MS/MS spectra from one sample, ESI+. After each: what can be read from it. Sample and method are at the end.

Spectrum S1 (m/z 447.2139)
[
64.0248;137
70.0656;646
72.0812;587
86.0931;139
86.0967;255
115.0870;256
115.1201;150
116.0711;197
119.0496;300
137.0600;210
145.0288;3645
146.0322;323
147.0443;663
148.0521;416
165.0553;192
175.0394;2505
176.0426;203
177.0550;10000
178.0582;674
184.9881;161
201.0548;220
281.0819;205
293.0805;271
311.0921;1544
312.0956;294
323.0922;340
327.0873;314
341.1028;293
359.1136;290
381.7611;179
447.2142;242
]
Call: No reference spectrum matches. Candidate ion formulas, none certain: C23H31N2O7+, score 0.11. Low-mass fragments fit 72.0812 C4H10N+, 70.0656 C4H8N+. RT = 2.0 min

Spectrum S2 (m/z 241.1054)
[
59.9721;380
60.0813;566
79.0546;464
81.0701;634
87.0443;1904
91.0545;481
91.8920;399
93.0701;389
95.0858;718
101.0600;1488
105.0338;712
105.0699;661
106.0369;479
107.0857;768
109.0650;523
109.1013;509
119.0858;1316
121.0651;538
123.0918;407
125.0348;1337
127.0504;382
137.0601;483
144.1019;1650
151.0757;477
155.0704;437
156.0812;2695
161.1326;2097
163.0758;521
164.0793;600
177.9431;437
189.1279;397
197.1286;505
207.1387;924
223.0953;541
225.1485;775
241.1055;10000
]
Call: Ion formula probably C10H18NaO5+. Another ion of the same compound would help confirm this. RT = 2.0 min

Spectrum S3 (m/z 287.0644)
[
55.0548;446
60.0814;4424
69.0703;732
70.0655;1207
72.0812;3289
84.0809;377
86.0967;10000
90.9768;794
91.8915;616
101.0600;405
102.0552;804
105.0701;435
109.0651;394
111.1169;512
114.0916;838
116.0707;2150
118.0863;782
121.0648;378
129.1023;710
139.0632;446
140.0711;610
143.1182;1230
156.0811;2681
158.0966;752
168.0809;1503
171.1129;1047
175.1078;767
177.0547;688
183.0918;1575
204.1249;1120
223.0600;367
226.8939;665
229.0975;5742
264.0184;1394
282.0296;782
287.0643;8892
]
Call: Ion formula probably C12H12N2NaO5+. Another ion of the same compound would help confirm this. RT = 2.0 min

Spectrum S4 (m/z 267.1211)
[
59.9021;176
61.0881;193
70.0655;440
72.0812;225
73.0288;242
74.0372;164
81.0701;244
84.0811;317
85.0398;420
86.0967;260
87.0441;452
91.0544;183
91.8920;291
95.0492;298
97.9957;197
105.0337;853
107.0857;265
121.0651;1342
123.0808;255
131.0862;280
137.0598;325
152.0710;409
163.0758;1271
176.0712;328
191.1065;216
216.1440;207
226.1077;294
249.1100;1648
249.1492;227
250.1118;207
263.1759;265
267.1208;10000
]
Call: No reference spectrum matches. Formula: undetermined. Precursor loses H2O to 249.1100. Low-mass fragments fit 131.0862 C10H11+, 123.0808 C8H11O+, 121.0651 C8H9O+, 107.0857 C8H11+, 95.0492 C6H7O+, 91.0544 C7H7+, 87.0441 C4H7O2+, 86.0967 C5H12N+, 85.0398 C3H5N2O+, 84.0811 C5H10N+, 81.0701 C6H9+, 73.0288 C3H5O2+, 72.0812 C4H10N+, 70.0655 C4H8N+. Commonly read as 86.0967 (leucine or isoleucine immonium), 84.0811 (lysine or pipecolate immonium), 70.0655 (proline immonium), though other structures fit. RT = 2.1 min

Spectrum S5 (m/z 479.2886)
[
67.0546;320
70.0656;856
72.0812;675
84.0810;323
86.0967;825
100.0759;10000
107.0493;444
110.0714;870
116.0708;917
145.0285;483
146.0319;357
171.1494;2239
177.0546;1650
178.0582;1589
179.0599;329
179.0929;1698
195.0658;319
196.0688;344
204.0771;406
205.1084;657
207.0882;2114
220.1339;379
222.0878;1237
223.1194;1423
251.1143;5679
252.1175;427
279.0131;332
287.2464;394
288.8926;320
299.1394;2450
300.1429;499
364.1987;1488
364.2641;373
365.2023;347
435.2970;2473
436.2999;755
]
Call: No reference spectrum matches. Formula: undetermined. Low-mass fragments fit 171.1494 C9H19N2O+, 116.0708 C5H10NO2+, 110.0714 C5H8N3+, 100.0759 C5H10NO+, 86.0967 C5H12N+, 72.0812 C4H10N+, 70.0656 C4H8N+. RT = 2.1 min

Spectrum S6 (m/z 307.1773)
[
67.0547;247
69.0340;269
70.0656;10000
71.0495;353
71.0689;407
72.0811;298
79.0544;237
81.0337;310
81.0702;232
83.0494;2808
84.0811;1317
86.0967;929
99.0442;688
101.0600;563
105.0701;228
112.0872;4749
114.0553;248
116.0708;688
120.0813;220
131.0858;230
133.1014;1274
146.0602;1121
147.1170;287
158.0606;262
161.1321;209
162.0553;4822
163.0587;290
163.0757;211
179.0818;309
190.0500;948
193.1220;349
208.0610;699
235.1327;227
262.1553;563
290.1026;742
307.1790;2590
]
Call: Ion C15H23N4O3+, likely [M+H]+ of C15H22N4O3; structure open. This scan alone may not settle the call. RT = 2.0 min.
Annotated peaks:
307.1790 C15H23N4O3+ precursor
262.1553 C14H20N3O2+ (CH3NO lost)
190.0500 C10H8NO3+
162.0553 C9H8NO2+
146.0602 C9H8NO+
133.1014 C10H13+
116.0708 C5H10NO2+
112.0872 C5H10N3+
101.0600 C5H9O2+
99.0442 C5H7O2+
86.0967 C5H12N+
84.0811 C5H10N+
83.0494 C5H7O+
70.0656 C4H8N+

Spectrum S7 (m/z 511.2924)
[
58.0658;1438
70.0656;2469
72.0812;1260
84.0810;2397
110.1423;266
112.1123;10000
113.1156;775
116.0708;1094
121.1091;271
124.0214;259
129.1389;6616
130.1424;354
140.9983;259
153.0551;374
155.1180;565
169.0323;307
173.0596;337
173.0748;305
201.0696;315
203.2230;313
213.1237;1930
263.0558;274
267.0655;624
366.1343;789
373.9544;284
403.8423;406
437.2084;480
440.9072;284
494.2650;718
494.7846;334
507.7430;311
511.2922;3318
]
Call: Ion formula probably C28H39N4O5+. RT = 2.0 min.
Annotated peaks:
511.2922 C28H39N4O5+ precursor
494.2650 C28H36N3O5+ (NH3 lost)
437.2084 C25H29N2O5+ (C3H10N2 lost)
366.1343 C21H20NO5+
267.0655 C16H11O4+
213.1237 C10H17N2O3+
155.1180 C8H15N2O+
129.1389 C7H17N2+
116.0708 C5H10NO2+
112.1123 C7H14N+
84.0810 C5H10N+
72.0812 C4H10N+
70.0656 C4H8N+
58.0658 C3H8N+

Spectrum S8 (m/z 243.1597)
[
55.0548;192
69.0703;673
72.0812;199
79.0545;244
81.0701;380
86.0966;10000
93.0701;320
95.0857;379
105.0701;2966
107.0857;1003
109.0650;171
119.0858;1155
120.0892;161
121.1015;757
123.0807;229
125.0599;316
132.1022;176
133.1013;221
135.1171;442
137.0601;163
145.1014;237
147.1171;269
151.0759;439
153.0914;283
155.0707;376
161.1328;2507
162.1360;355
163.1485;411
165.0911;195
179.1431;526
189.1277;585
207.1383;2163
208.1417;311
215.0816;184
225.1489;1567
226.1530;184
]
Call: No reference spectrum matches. Formula: undetermined. Precursor loses H2O to 225.1489, 2 H2O to 207.1383. Low-mass fragments fit 121.1015 C9H13+, 107.0857 C8H11+, 86.0966 C5H12N+, 69.0703 C5H9+. Commonly read as 86.0966 (leucine or isoleucine immonium), though other structures fit. RT = 2.0 min

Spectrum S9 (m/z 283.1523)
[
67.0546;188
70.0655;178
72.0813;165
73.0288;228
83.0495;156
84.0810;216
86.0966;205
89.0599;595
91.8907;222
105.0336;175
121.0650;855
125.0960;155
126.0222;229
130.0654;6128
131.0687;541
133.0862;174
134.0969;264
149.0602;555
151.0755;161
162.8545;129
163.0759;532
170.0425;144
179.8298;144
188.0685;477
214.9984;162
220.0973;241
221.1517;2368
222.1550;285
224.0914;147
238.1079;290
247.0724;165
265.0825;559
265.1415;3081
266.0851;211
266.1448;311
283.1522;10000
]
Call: Ion C13H24NaO5+, likely [M+Na]+ of C13H24O5; structure open. RT = 2.0 min.
Annotated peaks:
283.1522 C13H24NaO5+ precursor
265.1415 C13H22NaO4+ (H2O lost)
221.1517 C12H22NaO2+ (CH2O3 lost)
163.0759 C10H11O2+
149.0602 C9H9O2+
121.0650 C8H9O+
89.0599 C4H9O2+

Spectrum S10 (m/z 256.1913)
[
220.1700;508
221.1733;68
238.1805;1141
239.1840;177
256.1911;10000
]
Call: Ion C14H26NO3+, likely [M+H]+ of C14H25NO3; structure open. RT = 2.1 min.
Annotated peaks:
256.1911 C14H26NO3+ precursor
238.1805 C14H24NO2+ (H2O lost)
220.1700 C14H22NO+ (2 H2O lost)

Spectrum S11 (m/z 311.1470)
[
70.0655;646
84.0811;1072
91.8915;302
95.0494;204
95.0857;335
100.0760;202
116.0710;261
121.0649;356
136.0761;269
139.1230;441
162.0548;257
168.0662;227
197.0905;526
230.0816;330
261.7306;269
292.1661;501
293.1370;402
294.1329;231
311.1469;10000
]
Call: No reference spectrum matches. Candidate ion formulas, none certain: C12H19N6O4+, score 0.77. The first would be C12H18N6O4 as [M+H]+. Under C12H19N6O4+: main product ions: 293.1370 C12H17N6O3+, 168.0662 C8H10NO3+, 162.0548 C9H8NO2+, 139.1230 C8H15N2+, 136.0761 C8H10NO+, 121.0649 C8H9O+, 116.0710 C5H10NO2+, 100.0760 C5H10NO+, 95.0857 C7H11+, 95.0494 C6H7O+, 84.0811 C5H10N+, 70.0655 C4H8N+. Precursor loses H2O to 293.1370. RT = 2.0 min

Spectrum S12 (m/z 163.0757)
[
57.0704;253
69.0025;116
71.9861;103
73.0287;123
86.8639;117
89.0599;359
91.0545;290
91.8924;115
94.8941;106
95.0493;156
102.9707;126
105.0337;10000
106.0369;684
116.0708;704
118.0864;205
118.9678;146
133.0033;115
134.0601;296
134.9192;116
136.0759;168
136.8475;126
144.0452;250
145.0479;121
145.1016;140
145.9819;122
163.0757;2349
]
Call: Ion formula C10H11O2+; adduct and structure open. This scan alone may not settle the call. RT = 2.1 min.
Annotated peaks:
163.0757 C10H11O2+ precursor
105.0337 C7H5O+ (C3H6O lost)
Structure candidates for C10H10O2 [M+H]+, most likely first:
0.32 Allyl benzoate, C=CCOC(=O)c1ccccc1
0.68 none of these

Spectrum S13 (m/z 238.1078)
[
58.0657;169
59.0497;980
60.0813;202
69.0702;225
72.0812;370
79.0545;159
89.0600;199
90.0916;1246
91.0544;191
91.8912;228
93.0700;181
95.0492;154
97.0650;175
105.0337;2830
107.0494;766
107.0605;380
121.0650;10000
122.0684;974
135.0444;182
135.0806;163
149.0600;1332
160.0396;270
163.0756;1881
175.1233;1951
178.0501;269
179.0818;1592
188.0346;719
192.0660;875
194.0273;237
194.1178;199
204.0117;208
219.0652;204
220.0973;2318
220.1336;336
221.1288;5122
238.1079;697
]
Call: [M+H]+ of C12H15NO4, probably 4-[2-(4-hydroxyphenyl)ethylamino]-4-oxobutanoic acid, O=C(O)CCC(=O)NCCc1ccc(O)cc1. RT = 2.1 min.
Annotated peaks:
238.1079 C12H16NO4+ precursor
220.0973 C12H14NO3+ (H2O lost)
192.0660 C10H10NO3+ (C2H6O lost)
163.0756 C10H11O2+ (C2H5NO2 lost)
149.0600 C9H9O2+ (C3H7NO2 lost)
121.0650 C8H9O+ from *CCc1ccc(O)cc1
107.0494 C7H7O+ hydroxybenzyl
105.0337 C7H5O+
90.0916 C4H12NO+
59.0497 C3H7O+
Structure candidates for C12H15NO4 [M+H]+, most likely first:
0.74 4-[2-(4-hydroxyphenyl)ethylamino]-4-oxobutanoic acid, O=C(O)CCC(=O)NCCc1ccc(O)cc1
0.26 none of these

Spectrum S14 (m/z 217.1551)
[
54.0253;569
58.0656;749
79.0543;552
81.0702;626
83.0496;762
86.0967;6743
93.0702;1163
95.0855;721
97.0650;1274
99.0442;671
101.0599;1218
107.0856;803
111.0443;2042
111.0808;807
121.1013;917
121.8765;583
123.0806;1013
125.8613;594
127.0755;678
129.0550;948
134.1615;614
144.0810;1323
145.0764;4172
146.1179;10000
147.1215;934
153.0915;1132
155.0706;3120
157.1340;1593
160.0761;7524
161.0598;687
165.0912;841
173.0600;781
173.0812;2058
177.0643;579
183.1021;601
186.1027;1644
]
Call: Ion C10H21N2O3+, likely [M+H]+ of C10H20N2O3; structure open. Class: Carboxylic acids and derivatives. RT = 2.0 min.
Annotated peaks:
157.1340 C8H17N2O+ (C2H4O2 lost)
153.0915 C9H13O2+ (CH8N2O lost)
146.1179 C7H16NO2+ (C3H5NO lost)
129.0550 C6H9O3+ (C4H12N2 lost)
127.0755 C7H11O2+ (C3H10N2O lost)
123.0806 C8H11O+ (C2H10N2O2 lost)
121.1013 C9H13+ (CH8N2O3 lost)
111.0808 C7H11O+
111.0443 C6H7O2+
107.0856 C8H11+
101.0599 C5H9O2+
99.0442 C5H7O2+
97.0650 C6H9O+
95.0855 C7H11+
93.0702 C7H9+
86.0967 C5H12N+
83.0496 C5H7O+
81.0702 C6H9+
79.0543 C6H7+
58.0656 C3H8N+

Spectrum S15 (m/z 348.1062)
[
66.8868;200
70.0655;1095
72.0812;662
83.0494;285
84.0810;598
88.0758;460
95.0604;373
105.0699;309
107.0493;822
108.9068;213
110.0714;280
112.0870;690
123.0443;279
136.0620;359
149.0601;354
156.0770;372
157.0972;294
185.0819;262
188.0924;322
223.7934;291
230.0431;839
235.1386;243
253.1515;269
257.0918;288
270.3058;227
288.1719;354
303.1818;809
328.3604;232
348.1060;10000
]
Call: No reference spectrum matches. Formula: undetermined. Low-mass fragments fit 157.0972 C7H13N2O2+, 156.0770 C6H10N3O2+, 136.0620 C5H6N5+, 123.0443 C7H7O2+, 112.0870 C5H10N3+, 110.0714 C5H8N3+, 107.0493 C7H7O+, 105.0699 C8H9+, 95.0604 C5H7N2+, 88.0758 C4H10NO+, 84.0810 C5H10N+, 83.0494 C5H7O+, 72.0812 C4H10N+, 70.0655 C4H8N+. Commonly read as 136.0620 (protonated adenine), 110.0714 (histidine immonium), 84.0810 (lysine or pipecolate immonium), though other structures fit. RT = 2.0 min

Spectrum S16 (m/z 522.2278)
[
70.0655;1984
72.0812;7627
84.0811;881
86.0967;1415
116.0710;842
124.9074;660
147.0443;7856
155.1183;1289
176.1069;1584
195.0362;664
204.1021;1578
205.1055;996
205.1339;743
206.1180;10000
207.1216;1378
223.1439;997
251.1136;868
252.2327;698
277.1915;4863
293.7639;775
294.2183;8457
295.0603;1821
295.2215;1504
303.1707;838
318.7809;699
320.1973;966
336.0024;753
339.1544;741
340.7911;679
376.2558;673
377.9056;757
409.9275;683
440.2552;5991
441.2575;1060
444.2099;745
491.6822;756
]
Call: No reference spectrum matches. Candidate ion formulas, none certain: C25H36N3O7S+, score 0.41. Low-mass fragments fit 155.1183 C8H15N2O+, 116.0710 C5H10NO2+, 86.0967 C5H12N+, 84.0811 C5H10N+, 72.0812 C4H10N+, 70.0655 C4H8N+. Commonly read as 70.0655 (proline immonium), though other structures fit. RT = 2.1 min

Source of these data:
Organism or sample type: Mus musculus
Acquired on: Q Exactive
Method: C18 positive mode DDA Q Exactive
Material: feces
Dataset: Maternal Infant Mouse Antibiotics
